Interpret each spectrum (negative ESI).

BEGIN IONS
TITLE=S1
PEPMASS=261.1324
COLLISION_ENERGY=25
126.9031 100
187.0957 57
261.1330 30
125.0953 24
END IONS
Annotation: Ion formula probably C12H21O6-. A better scan would help confirm this. The spectrum may be mixed. It comes off at 16.1 min.

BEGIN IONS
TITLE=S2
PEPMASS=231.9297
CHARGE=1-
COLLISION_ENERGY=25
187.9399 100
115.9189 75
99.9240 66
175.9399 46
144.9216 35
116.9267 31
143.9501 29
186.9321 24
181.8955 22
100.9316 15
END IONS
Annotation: Reads as inorganic or metal-containing ion. Estimated probability 0.80. It comes off at 16.1 min.

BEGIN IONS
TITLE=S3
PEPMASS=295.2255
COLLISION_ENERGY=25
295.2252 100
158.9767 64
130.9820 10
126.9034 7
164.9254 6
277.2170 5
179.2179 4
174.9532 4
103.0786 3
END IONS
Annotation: Reads as inorganic or metal-containing ion. Estimated probability 0.80. It comes off at 16.1 min.

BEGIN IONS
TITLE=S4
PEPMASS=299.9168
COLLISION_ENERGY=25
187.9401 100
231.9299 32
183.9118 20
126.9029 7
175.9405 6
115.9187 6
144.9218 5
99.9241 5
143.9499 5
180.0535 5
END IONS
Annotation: Reads as inorganic or metal-containing ion. Estimated probability 0.80. It comes off at 16.1 min.

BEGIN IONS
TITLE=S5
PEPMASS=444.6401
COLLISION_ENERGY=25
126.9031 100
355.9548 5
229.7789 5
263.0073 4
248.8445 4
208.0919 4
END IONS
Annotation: Reads as inorganic or metal-containing ion. Estimated probability 0.65. It comes off at 16.1 min.

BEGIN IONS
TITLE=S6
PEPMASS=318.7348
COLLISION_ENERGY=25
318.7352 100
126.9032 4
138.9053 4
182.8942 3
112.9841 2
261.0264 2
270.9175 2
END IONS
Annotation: Reads as inorganic or metal-containing ion. Estimated probability 0.80. It comes off at 16.1 min.

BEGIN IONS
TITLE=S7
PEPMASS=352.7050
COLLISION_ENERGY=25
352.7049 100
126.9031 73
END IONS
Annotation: Reads as inorganic or metal-containing ion. A better scan would help confirm this. Estimated probability 0.78. It comes off at 16.1 min.

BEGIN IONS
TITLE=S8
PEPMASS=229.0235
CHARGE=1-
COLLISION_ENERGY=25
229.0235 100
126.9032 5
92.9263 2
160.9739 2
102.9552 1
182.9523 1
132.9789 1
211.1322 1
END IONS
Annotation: Reads as inorganic or metal-containing ion. Estimated probability 0.80. It comes off at 16.1 min.

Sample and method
Species: Mus musculus
Acquired on: Thermo Q Exactive Plus Orbitrap
Treatment: high-fat diet
Time: 16 weeks
Method: negative mode, reversed phase C18
Genotype: LBP overexpression knock-in (LBP KI/KI)
Material: liver
Run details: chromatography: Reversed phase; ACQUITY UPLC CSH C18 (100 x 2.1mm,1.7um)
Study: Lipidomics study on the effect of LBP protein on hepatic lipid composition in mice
